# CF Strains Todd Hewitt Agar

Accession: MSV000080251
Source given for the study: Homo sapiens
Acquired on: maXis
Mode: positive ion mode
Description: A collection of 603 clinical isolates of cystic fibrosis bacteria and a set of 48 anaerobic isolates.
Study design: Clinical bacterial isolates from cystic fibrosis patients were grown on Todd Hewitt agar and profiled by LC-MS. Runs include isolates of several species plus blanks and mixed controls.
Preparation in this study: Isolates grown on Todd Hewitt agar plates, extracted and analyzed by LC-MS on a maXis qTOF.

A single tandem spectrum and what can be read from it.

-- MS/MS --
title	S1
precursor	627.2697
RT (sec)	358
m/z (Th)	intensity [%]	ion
57.9861	3
111.0906	3
111.9344	4
132.0972	4
133.0884	6
172.8935	3
233.7748	4
264.0033	4
268.0949	100	C16H14NO3+
269.0978	19
270.1057	10
270.9543	3
271.9073	4
275.8585	4
286.1085	5
287.1447	5	C9H23N2O8+
288.1056	5	C12H18NO7+
296.3326	5
297.3361	5
312.6839	3
313.0742	5
313.1336	16	C21H17N2O+
314.1397	25
315.1378	15	C22H19O2+
315.1988	4
329.0991	3
330.0049	4
336.1176	7
337.1173	4
341.1002	4
387.1948	4	C26H27O3+
411.0812	5	C20H15N2O8+
461.0115	4
490.6956	4
549.0577	4
608.3278	4
ID: Ion formula probably C36H39N2O8+.
Structure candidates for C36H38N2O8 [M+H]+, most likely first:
  CCOC(=O)C(C1=NCCCCC1)=C(O)c1ccccc1C(=O)N1CCCCC=C1C(C(=O)OCC)=C1OC(=O)c2ccccc21: 0.15
  CCOC(=O)C(C1=CCCCCN1C(=O)c1ccccc1C(=O)C(C(=O)OCC)C1=NCCCCC1)=C1OC(=O)c2ccccc21: 0.10
  other: 0.75
